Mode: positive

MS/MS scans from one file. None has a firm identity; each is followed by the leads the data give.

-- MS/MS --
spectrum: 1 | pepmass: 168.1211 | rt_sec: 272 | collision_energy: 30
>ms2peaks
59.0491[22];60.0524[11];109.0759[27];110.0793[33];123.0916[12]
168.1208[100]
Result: Likely formula C9H14N2O ([M+H]+, ion C9H15N2O+). The selected precursor is its M+1 isotope peak. (p = 0.85)

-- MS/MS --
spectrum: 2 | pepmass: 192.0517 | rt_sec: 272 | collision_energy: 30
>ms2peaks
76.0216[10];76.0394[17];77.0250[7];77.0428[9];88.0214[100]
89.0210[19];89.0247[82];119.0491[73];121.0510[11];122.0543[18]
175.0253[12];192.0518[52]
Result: Losses from the precursor: NH3 to 175.0253. Fragments with one fitting formula: 121.0510 C5H5N4+, 76.0394 C2H6NO2+.

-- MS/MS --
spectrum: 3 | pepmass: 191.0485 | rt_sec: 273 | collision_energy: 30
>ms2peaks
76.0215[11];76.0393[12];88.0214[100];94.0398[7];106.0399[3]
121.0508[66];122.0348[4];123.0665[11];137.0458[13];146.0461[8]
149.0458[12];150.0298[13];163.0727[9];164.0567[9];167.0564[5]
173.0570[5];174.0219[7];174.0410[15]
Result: Ion formula probably C6H11N2O3S+. Another ion of the same compound would help confirm this.

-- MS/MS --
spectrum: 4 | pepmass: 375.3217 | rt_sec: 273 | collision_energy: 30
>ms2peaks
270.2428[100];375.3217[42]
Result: Likely formula C20H42N2O4 ([M+H]+, ion C20H43N2O4+). Likely class: Fatty Acyls. (p = 0.75)

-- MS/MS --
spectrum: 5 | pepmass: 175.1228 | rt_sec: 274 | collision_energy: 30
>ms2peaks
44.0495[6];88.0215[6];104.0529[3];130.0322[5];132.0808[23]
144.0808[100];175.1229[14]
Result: Losses from the precursor: CH5N to 144.0808. Likely formula C11H14N2 ([M+H]+, ion C11H15N2+). (p = 0.75).
Chance of each structure for C11H14N2 [M+H]+: N-Methyltryptamine, CNCCc1c[nH]c2ccccc12: 0.16 | Cc1ncccc1C1C=CCN1C (in silico): 0.03 | not listed: 0.81

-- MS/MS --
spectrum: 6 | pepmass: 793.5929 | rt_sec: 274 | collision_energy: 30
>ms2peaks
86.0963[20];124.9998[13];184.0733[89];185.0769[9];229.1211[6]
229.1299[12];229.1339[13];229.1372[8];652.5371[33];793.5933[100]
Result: Likely the lipid PC O-38:6 (C46H82NO7P, [M+H]+). The selected precursor is its M+1 isotope peak. (p = 0.83)

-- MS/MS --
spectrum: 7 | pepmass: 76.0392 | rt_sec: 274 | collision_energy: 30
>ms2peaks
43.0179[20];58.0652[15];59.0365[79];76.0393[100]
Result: Likely formula C2H5NO2 ([M+H]+, ion C2H6NO2+). (p = 0.99).
Chance of each structure for C2H5NO2 [M+H]+: Acetohydroxamic acid, CC(=O)NO: 0.32 | aci-nitroethane, CC=[N+]([O-])O: 0.14 | 1-hydroperoxyethenamine, C=C(N)OO: 0.03 | not listed: 0.51

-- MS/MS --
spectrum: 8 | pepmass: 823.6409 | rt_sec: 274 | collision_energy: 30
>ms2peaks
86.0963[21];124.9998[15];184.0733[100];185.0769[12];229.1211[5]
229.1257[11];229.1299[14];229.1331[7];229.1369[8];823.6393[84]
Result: Likely the lipid PC O-40:5 (C48H88NO7P, [M+H]+). The selected precursor is its M+1 isotope peak. (p = 0.82)

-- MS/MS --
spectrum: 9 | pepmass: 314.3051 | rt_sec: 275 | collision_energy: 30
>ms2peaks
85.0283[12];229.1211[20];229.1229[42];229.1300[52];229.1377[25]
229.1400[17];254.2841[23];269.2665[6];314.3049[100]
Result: Losses from the precursor: C2H4O2 to 254.2841. Ion formula probably C19H40NO2+. Some main peaks are unassigned, so the spectrum may be mixed.

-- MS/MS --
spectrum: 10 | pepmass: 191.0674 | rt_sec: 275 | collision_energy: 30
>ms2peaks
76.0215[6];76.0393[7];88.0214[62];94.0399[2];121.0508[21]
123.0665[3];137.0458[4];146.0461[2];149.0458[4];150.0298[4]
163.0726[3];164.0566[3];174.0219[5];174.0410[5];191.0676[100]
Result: Fragments with one fitting formula: 174.0410 C7H4N5O+, 150.0298 C6H4N3O2+, 149.0458 C6H5N4O+, 137.0458 C5H5N4O+, 121.0508 C5H5N4+, 76.0393 C2H6NO2+.

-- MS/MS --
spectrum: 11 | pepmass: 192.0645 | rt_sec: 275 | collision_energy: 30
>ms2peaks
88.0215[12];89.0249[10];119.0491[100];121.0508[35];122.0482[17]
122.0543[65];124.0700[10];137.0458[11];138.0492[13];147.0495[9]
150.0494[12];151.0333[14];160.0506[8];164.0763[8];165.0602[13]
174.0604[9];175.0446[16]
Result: Fragments with one fitting formula: 137.0458 C5H5N4O+, 121.0508 C5H5N4+.

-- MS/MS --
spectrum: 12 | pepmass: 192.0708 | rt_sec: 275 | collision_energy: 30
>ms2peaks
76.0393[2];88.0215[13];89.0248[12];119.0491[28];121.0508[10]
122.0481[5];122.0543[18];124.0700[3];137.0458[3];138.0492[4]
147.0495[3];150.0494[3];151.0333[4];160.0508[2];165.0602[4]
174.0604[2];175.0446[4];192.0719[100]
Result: Losses from the precursor: NH3 to 175.0446, HCN to 165.0602. Fragments with one fitting formula: 76.0393 C2H6NO2+.

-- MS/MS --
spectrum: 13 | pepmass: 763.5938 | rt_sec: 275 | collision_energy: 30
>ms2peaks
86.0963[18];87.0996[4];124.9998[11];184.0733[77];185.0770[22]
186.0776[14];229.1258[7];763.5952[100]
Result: Ion formula probably C41H84N2O8P+. (p = 0.68)

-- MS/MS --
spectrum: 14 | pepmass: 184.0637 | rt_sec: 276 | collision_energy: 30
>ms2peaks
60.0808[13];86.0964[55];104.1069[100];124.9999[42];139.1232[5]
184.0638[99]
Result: Losses from the precursor: SO3 to 104.1069. Fragments with one fitting formula: 104.1069 C5H14NO+, 86.0964 C5H12N+, 60.0808 C3H10N+.

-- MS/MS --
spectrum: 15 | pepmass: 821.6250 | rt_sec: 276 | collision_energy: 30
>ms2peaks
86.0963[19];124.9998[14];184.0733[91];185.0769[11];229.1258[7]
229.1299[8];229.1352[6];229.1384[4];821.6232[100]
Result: Likely the lipid PC O-40:6 (C48H86NO7P, [M+H]+). The selected precursor is its M+1 isotope peak. (p = 0.85)

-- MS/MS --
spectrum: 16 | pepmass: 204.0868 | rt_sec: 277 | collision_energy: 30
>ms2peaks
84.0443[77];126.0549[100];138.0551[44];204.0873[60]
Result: Fragments: 126.0549 C6H8NO2+, 84.0443 C4H6NO+. [M+H-H2O]+ of C8H15NO6; probably N-acetylglucosamine, CC(=O)NC1C(O)OC(CO)C(O)C1O or a near isomer. Likely class: Organooxygen compounds. (p = 0.77).
Chance of each structure for C8H15NO6 [M+H-H2O]+: N-acetylglucosamine, CC(=O)NC1C(O)OC(CO)C(O)C1O: 0.45 | N-Acetyl-D-Mannosamine, CC(=O)NC(C=O)C(O)C(O)C(O)CO: 0.05 | not listed: 0.50

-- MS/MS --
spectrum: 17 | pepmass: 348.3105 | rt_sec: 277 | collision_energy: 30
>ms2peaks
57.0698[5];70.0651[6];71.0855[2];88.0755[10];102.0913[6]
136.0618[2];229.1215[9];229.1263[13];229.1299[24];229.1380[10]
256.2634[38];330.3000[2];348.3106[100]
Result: Ion formula probably C19H42NO4+. (p = 0.58)

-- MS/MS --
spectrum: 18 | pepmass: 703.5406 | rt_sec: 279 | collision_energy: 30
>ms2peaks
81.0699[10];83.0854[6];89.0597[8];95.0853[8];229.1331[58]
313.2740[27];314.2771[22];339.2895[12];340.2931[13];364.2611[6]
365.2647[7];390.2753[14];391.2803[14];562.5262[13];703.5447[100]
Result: Fragments with one fitting formula: 95.0853 C7H11+, 89.0597 C4H9O2+, 83.0854 C6H11+, 81.0699 C6H9+.

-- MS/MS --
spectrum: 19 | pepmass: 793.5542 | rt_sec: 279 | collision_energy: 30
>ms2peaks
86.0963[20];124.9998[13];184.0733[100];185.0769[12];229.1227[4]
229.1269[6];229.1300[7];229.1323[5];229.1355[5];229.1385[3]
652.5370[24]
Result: Losses from the precursor: C2H8NO4P to 652.5370. Ion formula probably C45H79NO8P+. Likely class: Glycerophospholipids. The selected precursor is its M+1 isotope peak. (p = 0.84)

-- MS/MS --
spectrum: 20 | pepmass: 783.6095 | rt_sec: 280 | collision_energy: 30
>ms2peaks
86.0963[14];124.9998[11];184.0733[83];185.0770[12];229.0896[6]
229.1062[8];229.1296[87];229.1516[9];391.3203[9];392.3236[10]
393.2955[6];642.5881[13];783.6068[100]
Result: The ion is C45H85NO7P+. The selected precursor is its M+1 isotope peak.

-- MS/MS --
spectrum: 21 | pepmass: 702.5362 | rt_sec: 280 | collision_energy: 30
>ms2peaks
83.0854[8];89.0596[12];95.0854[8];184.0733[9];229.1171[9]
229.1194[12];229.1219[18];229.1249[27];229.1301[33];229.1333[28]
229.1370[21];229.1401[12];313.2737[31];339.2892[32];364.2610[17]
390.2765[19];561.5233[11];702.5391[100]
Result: Ion formula probably C35H76NO12+. This spectrum alone may not be enough to confirm it. (p = 0.63)

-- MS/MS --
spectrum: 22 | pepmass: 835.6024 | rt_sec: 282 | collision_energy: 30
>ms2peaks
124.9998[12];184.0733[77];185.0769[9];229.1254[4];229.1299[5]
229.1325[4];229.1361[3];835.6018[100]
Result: Lipid PC 40:6 (C48H84NO8P, [M+H]+); chains and positions are not fixed. The selected precursor is its M+1 isotope peak. (p = 0.90)

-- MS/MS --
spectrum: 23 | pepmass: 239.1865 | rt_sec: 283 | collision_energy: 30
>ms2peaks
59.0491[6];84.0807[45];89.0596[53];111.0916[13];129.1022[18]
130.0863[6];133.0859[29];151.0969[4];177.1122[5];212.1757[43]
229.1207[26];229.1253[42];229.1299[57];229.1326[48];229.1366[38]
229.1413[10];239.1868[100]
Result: Losses from the precursor: HCN to 212.1757. Fragments with one fitting formula: 151.0969 C6H15O4+, 129.1022 C6H13N2O+, 111.0916 C6H11N2+, 84.0807 C5H10N+.

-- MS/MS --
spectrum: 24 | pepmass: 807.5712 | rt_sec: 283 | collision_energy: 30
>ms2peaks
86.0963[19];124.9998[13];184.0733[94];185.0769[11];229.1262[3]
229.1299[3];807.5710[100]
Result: Lipid PC 38:6 (C46H80NO8P, [M+H]+); chains and positions are not fixed. The selected precursor is its M+1 isotope peak. (p = 0.92)

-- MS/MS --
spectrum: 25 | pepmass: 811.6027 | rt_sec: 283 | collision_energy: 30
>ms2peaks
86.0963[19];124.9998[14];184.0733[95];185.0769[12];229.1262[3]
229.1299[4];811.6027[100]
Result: Likely the lipid PC 38:4 (C46H84NO8P, [M+H]+). The selected precursor is its M+1 isotope peak. (p = 0.87)
